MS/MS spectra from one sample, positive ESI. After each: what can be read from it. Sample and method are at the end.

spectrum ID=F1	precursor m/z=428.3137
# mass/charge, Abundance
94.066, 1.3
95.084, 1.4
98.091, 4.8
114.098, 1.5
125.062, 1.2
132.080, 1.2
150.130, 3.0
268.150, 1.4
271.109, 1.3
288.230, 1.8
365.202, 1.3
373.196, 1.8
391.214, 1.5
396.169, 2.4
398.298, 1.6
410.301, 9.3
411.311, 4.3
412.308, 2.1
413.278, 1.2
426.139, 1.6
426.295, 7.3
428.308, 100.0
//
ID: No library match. No confident formula. Losses from the precursor: H2O to 410.301, CH2O to 398.298. Low-mass fragments fit 94.066 C6H8N+. Elutes at 598 s.

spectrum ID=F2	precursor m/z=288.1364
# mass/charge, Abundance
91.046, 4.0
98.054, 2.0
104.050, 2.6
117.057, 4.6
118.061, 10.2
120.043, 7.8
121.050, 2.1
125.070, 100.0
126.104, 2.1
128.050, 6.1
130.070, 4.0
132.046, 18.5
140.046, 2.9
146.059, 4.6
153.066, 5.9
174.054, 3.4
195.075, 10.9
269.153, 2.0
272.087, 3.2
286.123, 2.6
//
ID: Best ion formula, uncertain: C15H18N3O3+. Estimated probability 0.80. Elutes at 502 s.
Peak formulas, by exact mass: 118.061 = C3H8N3O2+ (C12H10O lost) | 120.043 = C7H6NO+ (C8H12N2O2 lost) | 125.070 = C6H9N2O+ (C9H9NO2 lost) | 128.050 = C9H6N+ (C6H12N2O3 lost) | 146.059 = C9H8NO+ (C6H10N2O2 lost) | 153.066 = C7H9N2O2+ (C8H9NO lost) | 195.075 = C9H11N2O3+ (C6H7N lost)

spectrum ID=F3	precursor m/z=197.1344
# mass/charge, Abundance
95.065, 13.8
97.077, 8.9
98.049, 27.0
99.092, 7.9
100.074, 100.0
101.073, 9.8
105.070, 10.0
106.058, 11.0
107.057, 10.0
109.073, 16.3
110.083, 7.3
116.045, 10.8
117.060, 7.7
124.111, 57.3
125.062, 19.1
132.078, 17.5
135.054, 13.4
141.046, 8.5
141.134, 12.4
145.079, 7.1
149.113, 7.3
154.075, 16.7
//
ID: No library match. No confident formula. Low-mass fragments fit 105.070 C8H9+. Elutes at 344 s.

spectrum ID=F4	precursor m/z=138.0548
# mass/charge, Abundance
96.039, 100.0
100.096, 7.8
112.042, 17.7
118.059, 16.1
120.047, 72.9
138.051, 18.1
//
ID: Best ion formula, uncertain: C7H8NO2+. Some main peaks are unassigned, so the spectrum may be mixed. Elutes at 356 s.

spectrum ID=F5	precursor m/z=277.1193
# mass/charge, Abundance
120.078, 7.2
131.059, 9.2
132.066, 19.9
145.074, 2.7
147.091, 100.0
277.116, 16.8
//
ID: Best ion formula, uncertain: C14H17N2O4+. Estimated probability 0.84. Elutes at 345 s.
Peak formulas, by exact mass: 131.059 = C8H7N2+ (C6H10O4 lost) | 132.066 = C5H10NO3+ (C9H7NO lost) | 147.091 = C9H11N2+ (C5H6O4 lost) | 277.116 = precursor

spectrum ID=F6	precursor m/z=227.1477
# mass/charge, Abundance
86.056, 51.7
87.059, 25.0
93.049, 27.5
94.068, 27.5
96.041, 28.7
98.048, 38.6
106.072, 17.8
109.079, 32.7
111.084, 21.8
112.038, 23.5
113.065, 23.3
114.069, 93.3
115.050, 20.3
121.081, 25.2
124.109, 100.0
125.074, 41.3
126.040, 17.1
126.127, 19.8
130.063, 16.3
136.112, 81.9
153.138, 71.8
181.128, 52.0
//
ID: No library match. No confident formula. Low-mass fragments fit 126.127 C8H16N+. Elutes at 386 s.

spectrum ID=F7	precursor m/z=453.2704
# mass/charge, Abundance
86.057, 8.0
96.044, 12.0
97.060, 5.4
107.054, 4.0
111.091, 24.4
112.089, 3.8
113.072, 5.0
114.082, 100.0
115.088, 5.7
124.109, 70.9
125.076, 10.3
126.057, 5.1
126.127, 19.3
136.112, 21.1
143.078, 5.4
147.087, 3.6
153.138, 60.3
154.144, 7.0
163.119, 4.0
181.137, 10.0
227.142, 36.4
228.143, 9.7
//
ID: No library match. No confident formula. Low-mass fragments fit 153.138 C9H17N2+, 126.127 C8H16N+. Elutes at 385 s.

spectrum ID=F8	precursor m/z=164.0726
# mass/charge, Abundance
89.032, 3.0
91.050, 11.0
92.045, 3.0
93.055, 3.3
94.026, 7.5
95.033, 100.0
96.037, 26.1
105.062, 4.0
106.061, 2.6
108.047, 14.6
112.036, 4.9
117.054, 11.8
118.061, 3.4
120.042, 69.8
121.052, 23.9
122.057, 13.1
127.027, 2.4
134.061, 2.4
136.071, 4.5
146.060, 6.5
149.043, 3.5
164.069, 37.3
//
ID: Ion C9H10NO2+, likely [M+H]+ of C9H9NO2; structure open. Some main peaks are unassigned, so the spectrum may be mixed. Elutes at 421 s.

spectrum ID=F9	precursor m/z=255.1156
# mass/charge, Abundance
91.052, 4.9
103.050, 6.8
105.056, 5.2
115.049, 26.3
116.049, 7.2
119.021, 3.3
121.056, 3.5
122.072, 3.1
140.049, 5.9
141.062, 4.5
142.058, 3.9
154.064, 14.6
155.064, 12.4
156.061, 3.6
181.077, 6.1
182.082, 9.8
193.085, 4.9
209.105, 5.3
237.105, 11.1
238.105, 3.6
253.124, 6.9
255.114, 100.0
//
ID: Best ion formula, uncertain: C15H15N2O2+. A better scan would help confirm this. Estimated probability 0.64. Elutes at 461 s.
Peak formulas, by exact mass: 91.052 = C7H7+ (C8H8N2O2 lost) | 103.050 = C3H7N2O2+ (C12H8 lost) | 115.049 = C4H7N2O2+ (C11H8 lost) | 116.049 = C8H6N+ (C7H9NO2 lost) | 140.049 = C10H6N+ (C5H9NO2 lost) | 154.064 = C11H8N+ (C4H7NO2 lost) | 181.077 = C12H9N2+ (C3H6O2 lost) | 209.105 = C14H13N2+ (CH2O2 lost) | 255.114 = precursor

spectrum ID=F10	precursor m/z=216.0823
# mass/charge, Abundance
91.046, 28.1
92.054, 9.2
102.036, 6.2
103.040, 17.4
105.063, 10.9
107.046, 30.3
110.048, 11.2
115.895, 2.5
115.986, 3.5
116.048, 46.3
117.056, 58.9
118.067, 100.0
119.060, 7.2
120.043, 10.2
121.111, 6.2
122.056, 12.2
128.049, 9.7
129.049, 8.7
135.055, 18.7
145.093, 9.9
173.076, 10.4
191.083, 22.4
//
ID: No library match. Tentative formulas, best first: C13H11FNO+ (48% of fragment height). Losses from the precursor: HNCO to 173.076. Elutes at 712 s.

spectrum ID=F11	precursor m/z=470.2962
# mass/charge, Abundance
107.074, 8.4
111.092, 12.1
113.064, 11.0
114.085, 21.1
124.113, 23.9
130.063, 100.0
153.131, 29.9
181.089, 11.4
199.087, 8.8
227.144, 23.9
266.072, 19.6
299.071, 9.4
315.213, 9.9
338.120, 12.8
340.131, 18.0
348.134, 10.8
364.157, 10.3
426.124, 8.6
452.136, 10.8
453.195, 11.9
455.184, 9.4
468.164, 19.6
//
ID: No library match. No confident formula. Low-mass fragments fit 124.113 C8H14N+, 111.092 C6H11N2+. Elutes at 386 s.

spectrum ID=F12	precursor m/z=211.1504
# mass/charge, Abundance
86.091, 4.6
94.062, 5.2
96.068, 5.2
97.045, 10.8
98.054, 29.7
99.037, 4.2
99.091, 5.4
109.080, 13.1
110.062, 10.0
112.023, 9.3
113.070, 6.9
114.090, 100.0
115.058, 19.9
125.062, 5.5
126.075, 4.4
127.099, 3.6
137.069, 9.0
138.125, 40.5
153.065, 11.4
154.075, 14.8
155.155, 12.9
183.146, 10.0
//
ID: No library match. No confident formula. Low-mass fragments fit 99.091 C5H11N2+. Elutes at 448 s.

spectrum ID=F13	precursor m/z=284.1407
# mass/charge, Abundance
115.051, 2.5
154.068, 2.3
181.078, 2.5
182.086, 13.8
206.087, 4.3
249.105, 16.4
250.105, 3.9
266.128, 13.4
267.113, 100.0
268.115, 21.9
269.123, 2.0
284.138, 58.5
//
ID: Reads as metal adduct ion. Estimated probability 0.69. Elutes at 391 s.

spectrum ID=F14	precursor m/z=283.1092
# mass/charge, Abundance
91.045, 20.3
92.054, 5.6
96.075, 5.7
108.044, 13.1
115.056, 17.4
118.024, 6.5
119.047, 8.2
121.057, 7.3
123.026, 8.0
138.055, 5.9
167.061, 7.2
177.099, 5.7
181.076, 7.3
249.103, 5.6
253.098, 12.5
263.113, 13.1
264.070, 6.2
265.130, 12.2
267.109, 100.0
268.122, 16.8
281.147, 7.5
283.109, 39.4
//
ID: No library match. Tentative formulas, best first: C16H15N2O3+ (44% of fragment height). Losses from the precursor: CH2O to 253.098. Elutes at 419 s.

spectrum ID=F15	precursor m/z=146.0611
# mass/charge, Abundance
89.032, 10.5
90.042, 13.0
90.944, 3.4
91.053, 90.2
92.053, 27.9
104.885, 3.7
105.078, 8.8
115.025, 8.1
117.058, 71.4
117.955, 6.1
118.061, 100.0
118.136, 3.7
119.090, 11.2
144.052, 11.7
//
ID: The ion is C9H8NO+. Some main peaks are unassigned, so the spectrum may be mixed. Elutes at 592 s.

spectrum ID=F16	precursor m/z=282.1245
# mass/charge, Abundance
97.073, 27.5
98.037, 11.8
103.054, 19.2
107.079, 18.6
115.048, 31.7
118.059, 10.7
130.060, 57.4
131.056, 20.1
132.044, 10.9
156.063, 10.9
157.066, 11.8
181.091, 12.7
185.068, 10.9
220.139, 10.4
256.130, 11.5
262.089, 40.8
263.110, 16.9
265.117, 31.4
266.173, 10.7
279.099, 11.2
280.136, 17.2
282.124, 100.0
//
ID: The ion is C16H16N3O2+. Another ion of the same compound would help confirm this. Elutes at 448 s.

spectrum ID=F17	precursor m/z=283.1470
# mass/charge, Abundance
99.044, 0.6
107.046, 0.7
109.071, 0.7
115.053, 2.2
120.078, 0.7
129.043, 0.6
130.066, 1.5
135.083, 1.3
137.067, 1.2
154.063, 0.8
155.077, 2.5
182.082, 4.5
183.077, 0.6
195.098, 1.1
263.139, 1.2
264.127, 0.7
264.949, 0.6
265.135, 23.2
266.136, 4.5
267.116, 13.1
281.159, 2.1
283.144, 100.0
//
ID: Ion C17H19N2O2+, likely [M+H]+ of C17H18N2O2; structure open. A better scan would help confirm this. Estimated probability 0.71. Elutes at 532 s.
Peak formulas, by exact mass: 115.053 = C9H7+ (C8H12N2O2 lost) | 130.066 = C9H8N+ (C8H11NO2 lost) | 265.135 = C17H17N2O+ (H2O lost) | 283.144 = precursor

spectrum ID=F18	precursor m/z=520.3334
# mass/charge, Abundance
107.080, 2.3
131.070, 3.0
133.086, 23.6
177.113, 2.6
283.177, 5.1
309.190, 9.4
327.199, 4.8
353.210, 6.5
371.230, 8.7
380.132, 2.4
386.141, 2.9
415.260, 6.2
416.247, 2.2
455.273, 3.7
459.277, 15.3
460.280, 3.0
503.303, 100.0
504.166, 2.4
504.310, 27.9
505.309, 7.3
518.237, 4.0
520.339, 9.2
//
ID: [M+NH4]+ of C22H46O12, probably undecaethylene glycol, OCCOCCOCCOCCOCCOCCOCCOCCOCCOCCOCCO. Estimated probability 0.82. Elutes at 477 s.
Peak formulas, by exact mass: 133.086 = C6H13O3+ (piece *CCOCCOCCO) | 327.199 = C14H31O8+ (piece *OCCOCCOCCOCCOCCOCCOCCO) | 459.277 = C20H43O11+ (piece *OCCOCCOCCOCCOCCOCCOCCOCCOCCOCCO) | 503.303 = C22H47O12+ (NH3 lost)
Chance of each structure for C22H46O12 [M+NH4]+: undecaethylene glycol, OCCOCCOCCOCCOCCOCCOCCOCCOCCOCCOCCO 0.82 | something else 0.18

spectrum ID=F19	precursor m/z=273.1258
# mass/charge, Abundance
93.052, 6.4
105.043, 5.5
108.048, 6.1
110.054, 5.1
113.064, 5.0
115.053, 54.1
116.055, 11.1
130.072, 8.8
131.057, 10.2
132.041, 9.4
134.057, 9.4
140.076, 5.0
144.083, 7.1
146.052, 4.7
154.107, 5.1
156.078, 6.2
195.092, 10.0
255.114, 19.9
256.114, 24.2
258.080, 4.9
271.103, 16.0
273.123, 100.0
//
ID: Best ion formula, uncertain: C15H17N2O3+. A better scan would help confirm this. Estimated probability 0.65. Elutes at 360 s.
Peak formulas, by exact mass: 105.043 = C6H5N2+ (C9H12O3 lost) | 115.053 = C9H7+ (C6H10N2O3 lost) | 195.092 = C13H11N2+ (C2H6O3 lost) | 255.114 = C15H15N2O2+ (H2O lost) | 273.123 = precursor

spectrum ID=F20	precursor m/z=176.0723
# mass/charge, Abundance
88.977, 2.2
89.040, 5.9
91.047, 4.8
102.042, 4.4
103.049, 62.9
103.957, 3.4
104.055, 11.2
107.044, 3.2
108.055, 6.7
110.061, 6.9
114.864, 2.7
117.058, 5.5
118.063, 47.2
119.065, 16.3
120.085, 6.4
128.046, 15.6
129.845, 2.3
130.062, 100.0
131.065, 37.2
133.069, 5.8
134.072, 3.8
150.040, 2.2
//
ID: Best ion formula, uncertain: C10H10NO2+. A better scan would help confirm this. Some main peaks are unassigned, so the spectrum may be mixed. Elutes at 523 s.

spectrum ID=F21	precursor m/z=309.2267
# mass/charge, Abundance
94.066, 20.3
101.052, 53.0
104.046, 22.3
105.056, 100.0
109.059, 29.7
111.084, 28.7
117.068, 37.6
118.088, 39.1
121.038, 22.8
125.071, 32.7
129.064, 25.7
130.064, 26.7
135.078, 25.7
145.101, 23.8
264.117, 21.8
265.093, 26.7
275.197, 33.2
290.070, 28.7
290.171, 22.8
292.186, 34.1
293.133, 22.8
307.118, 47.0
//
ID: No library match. No confident formula. Low-mass fragments fit 94.066 C6H8N+. Elutes at 658 s.

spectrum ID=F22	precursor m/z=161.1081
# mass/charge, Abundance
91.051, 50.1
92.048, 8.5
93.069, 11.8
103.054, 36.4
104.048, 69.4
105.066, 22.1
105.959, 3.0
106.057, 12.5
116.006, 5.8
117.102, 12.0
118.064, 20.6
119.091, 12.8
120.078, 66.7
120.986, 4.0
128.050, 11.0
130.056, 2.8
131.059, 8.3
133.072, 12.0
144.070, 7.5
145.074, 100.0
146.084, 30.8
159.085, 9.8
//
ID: Ion C10H13N2+, likely [M+H]+ of C10H12N2; structure open. Estimated probability 0.86. Elutes at 403 s.
Peak formulas, by exact mass: 92.048 = C6H6N+ (C4H7N lost) | 93.069 = C7H9+ (C3H4N2 lost) | 103.054 = C8H7+ (C2H6N2 lost) | 104.048 = C7H6N+ (C3H7N lost) | 118.064 = C8H8N+ (C2H5N lost) | 131.059 = C8H7N2+ (C2H6 lost) | 145.074 = C9H9N2+ (CH4 lost)
Chance of each structure for C10H12N2 [M+H]+: 2,5,6-Trimethylbenzimidazole, Cc1nc2cc(C)c(C)cc2[nH]1 0.10 | something else 0.90

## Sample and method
Sample origin: Bacteria (unidentified marine isolate)
MS platform: micrOTOF-Q II
Study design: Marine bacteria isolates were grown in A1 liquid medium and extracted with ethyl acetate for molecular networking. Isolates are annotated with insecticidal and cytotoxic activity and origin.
Material: bacterial culture extract
Insecticidal activity class: C
Method: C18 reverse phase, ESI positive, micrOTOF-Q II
Medium: A1 liquid medium
Extract: ethyl acetate
Project: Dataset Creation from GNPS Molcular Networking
